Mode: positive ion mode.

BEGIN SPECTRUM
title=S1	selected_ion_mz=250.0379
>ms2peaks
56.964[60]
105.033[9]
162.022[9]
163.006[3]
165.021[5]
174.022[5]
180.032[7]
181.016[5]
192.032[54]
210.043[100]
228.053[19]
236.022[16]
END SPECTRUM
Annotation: Reads as calcium adduct ion (CaC10H12NO4+). Elutes at 464 s.

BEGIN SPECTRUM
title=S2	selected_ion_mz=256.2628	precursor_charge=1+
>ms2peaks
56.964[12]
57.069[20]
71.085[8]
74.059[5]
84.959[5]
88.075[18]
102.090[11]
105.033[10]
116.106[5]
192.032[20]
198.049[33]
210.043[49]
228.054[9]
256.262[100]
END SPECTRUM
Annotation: Ion formula C16H34NO+; adduct and structure open. Elutes at 464 s.

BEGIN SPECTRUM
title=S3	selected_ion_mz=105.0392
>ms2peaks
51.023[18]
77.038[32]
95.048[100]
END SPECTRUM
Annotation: Not annotated. Elutes at 463 s.

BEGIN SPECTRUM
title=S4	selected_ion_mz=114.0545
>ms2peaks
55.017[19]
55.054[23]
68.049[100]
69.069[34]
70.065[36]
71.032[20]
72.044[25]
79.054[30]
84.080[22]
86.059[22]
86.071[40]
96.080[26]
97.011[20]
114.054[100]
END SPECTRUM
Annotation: Losses from the precursor: CO to 86.059, C2H2O to 72.044, CO2 to 70.065, CH2O2 to 68.049. Ion C5H8NO2+, likely [M+H]+ of C5H7NO2; structure open. Elutes at 468 s.

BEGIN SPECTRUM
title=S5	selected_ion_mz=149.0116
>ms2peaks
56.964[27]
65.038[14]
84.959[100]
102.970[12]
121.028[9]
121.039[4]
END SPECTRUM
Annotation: Reads as calcium adduct ion (CaC3H9O4+). This scan alone may not settle the call. Elutes at 470 s.

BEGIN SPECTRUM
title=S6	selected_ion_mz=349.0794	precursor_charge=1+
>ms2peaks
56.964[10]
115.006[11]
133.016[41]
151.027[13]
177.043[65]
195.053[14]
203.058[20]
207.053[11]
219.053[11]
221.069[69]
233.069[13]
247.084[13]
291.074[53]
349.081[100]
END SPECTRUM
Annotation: Reads as calcium adduct ion (CaC12H21O9+). Elutes at 466 s.

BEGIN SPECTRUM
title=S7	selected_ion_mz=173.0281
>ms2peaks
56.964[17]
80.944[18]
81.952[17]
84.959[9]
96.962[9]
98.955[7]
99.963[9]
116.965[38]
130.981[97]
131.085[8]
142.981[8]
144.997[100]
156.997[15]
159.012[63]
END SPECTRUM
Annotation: Likely inorganic or metal-containing ion. This scan alone may not settle the call. Elutes at 467 s.

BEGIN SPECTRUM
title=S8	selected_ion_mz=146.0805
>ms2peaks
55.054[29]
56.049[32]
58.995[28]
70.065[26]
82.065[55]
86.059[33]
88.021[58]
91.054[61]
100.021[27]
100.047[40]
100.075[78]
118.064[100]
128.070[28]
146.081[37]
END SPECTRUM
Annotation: Losses from the precursor: H2O to 128.070, CH2O2 to 100.075, C2H4O2 to 86.059, CH2O2 + H2O to 82.065. Main product ions: 100.075 C5H10NO+, 86.059 C4H8NO+, 82.065 C5H8N+, 56.049 C3H6N+. Ion formula probably C6H12NO3+. Elutes at 467 s.

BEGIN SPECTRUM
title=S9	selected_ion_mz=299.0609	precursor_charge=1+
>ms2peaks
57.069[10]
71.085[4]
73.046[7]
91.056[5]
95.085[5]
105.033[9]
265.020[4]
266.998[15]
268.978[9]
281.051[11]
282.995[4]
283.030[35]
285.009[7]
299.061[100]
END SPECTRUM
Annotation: Low-mass fragments fit 95.085 C7H11+, 71.085 C5H11+, 57.069 C4H9+. Elutes at 464 s.

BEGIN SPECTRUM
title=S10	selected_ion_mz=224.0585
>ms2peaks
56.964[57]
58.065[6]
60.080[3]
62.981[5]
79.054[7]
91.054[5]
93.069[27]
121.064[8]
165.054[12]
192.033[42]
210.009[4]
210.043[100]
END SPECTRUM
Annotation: Losses from the precursor: CH4O to 192.033. Low-mass fragments fit 121.064 C8H9O+, 93.069 C7H9+, 91.054 C7H7+, 79.054 C6H7+, 58.065 C3H8N+. Elutes at 467 s.

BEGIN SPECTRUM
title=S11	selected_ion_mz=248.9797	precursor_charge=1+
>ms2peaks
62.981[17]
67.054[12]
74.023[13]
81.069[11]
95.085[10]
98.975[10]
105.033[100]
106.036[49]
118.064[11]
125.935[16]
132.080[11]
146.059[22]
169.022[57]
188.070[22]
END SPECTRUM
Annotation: Losses from the precursor: SO3 to 169.022. Low-mass fragments fit 74.023 C2H4NO2+. Elutes at 464 s.

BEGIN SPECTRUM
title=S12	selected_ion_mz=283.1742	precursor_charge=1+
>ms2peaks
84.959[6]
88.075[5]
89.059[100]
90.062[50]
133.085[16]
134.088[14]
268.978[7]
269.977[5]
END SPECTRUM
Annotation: [M+H]+ of C12H26O7; best candidate, uncertain: Hexaethylene glycol, OCCOCCOCCOCCOCCOCCO. This scan alone may not settle the call. Elutes at 470 s.
Chance of each structure for C12H26O7 [M+H]+: 0.52 Hexaethylene glycol, OCCOCCOCCOCCOCCOCCO; 0.48 other

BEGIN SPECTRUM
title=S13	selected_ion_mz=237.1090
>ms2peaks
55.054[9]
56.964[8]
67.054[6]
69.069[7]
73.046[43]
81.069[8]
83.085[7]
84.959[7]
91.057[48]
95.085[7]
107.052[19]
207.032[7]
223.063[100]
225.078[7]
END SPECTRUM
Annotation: Likely siloxane background ion. Elutes at 468 s.

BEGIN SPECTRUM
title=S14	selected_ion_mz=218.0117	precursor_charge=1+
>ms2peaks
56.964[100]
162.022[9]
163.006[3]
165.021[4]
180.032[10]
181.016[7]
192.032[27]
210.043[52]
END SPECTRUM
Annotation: Reads as calcium adduct ion (CaC9H8NO3+). Elutes at 466 s.

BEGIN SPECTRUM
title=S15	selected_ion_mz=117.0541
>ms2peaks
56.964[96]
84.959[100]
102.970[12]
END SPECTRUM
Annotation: Ion formula probably C5H9O3+. This spectrum alone may not be enough to confirm it. Much of the strong signal is not assigned to this ion. Elutes at 463 s.

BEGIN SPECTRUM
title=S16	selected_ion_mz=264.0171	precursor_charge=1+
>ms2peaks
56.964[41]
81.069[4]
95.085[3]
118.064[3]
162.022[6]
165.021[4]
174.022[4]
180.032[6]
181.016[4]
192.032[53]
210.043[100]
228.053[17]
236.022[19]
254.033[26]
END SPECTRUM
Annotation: Reads as calcium adduct ion (CaC10H10NO5+). Elutes at 465 s.

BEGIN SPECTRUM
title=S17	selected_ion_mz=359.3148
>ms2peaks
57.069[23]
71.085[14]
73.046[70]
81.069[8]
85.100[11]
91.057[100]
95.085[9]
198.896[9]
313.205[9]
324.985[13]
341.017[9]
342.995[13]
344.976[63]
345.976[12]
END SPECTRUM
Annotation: Ion formula C21H43O4+; adduct and structure open. Much of the strong signal is not assigned to this ion. Elutes at 468 s.

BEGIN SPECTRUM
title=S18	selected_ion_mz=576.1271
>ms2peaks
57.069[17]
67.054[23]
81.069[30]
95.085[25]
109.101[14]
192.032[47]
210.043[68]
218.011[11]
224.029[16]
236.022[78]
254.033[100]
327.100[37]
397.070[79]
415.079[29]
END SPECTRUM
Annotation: Low-mass fragments fit 109.101 C8H13+, 95.085 C7H11+, 81.069 C6H9+, 67.054 C5H7+, 57.069 C4H9+. Elutes at 466 s.

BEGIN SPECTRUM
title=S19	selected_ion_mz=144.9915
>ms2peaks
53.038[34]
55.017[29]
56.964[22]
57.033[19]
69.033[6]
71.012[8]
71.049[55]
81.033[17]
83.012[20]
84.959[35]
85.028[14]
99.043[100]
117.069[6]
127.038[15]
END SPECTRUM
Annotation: Low-mass fragments fit 83.012 C4H3O2+, 71.012 C3H3O2+. Elutes at 462 s.

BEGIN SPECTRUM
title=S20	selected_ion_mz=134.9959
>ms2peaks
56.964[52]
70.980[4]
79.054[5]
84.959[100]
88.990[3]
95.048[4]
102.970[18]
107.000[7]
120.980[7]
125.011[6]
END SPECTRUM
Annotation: Reads as calcium adduct ion (CaC2H7O4+). Elutes at 464 s.

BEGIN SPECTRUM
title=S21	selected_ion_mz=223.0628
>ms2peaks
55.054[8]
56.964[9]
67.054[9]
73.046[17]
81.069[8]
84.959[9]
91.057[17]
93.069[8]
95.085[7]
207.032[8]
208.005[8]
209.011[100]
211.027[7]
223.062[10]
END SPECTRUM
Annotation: Low-mass fragments fit 95.085 C7H11+, 93.069 C7H9+, 81.069 C6H9+, 67.054 C5H7+, 55.054 C4H7+. Elutes at 467 s.

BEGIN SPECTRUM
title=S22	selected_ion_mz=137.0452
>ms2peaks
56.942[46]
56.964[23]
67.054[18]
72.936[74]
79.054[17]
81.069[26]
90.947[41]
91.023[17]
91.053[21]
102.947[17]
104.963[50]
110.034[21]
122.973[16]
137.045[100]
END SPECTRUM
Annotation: Losses from the precursor: HCN to 110.034. Ion formula C5H5N4O+; adduct and structure open. Much of the strong signal is not assigned to this ion. Elutes at 460 s.

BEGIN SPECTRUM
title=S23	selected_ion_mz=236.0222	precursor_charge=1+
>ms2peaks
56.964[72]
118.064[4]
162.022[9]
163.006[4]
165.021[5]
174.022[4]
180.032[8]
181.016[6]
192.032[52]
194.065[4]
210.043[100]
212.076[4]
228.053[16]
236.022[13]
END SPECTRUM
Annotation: Reads as calcium adduct ion (CaC9H10NO4+). Elutes at 465 s.

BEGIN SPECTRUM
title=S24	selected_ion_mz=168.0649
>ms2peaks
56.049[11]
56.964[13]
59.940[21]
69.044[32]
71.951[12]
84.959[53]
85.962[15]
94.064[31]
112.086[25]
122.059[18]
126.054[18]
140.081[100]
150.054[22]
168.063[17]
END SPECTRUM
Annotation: Losses from the precursor: H2O to 150.054, C2H2O to 126.054, CH2O2 to 122.059, C2H2O3 to 94.064. Fragment formulas: 150.054 C8H8NO2+, 94.064 C6H8N+. Ion formula probably C8H10NO3+. Much of the strong signal is not assigned to this ion. Elutes at 461 s.

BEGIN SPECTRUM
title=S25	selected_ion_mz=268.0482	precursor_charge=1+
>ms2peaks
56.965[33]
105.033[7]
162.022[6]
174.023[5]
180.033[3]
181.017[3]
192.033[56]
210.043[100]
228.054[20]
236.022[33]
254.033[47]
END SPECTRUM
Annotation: Reads as calcium adduct ion (CaC10H14NO5+). Elutes at 466 s.

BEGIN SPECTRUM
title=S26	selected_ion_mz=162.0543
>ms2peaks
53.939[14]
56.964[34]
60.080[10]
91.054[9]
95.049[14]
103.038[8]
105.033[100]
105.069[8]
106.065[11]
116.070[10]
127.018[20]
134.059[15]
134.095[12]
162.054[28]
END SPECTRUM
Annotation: Losses from the precursor: CO to 134.059, H2O + NH3 to 127.018. Ion C9H8NO2+, likely [M+H]+ of C9H7NO2; structure open. Elutes at 467 s.
Chance of each structure: 0.07 2-phenyloxazol-5(4H)-one, O=C1CN=C(c2ccccc2)O1 as [M+H]+; 0.07 Hippuric acid, O=C(O)CNC(=O)c1ccccc1 as [M+H-H2O]+; 0.05 N-(2-oxoethenyl)benzamide, O=C=CNC(=O)c1ccccc1 as [M+H]+; 0.81 other

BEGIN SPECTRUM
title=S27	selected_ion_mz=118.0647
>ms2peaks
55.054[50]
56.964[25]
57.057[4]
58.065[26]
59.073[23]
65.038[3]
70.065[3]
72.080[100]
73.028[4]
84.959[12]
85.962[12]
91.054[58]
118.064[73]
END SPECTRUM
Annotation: Losses from the precursor: HCN to 91.054. Ion formula probably C8H8N+. Elutes at 468 s.

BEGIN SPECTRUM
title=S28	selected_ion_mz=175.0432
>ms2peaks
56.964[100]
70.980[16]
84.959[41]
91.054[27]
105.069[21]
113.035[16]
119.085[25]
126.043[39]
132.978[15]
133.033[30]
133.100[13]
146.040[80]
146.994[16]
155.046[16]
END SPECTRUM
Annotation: Losses from the precursor: C2H2O to 133.033. Elutes at 467 s.

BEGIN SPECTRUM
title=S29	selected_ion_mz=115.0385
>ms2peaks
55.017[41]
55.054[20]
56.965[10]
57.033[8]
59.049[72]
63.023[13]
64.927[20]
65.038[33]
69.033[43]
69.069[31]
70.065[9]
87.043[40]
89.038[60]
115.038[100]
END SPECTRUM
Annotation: Losses from the precursor: CO to 87.043, CH2O2 to 69.033, C2H4O2 to 55.017. Low-mass fragments fit 87.043 C4H7O2+, 69.033 C4H5O+, 65.038 C5H5+, 63.023 C5H3+, 59.049 C3H7O+, 57.033 C3H5O+, 55.054 C4H7+, 55.017 C3H3O+. Elutes at 461 s.

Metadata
Organism: Homo sapiens
Mass spectrometer: Orbitrap Fusion Lumos
Preparation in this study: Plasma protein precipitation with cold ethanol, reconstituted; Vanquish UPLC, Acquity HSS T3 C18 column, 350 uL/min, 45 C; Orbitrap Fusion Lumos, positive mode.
Sample: material: plasma (NIST RM 8231 suite); extract: cold ethanol protein precipitation; method: C18 HSS T3, positive mode; group: suite 2 material C
Title: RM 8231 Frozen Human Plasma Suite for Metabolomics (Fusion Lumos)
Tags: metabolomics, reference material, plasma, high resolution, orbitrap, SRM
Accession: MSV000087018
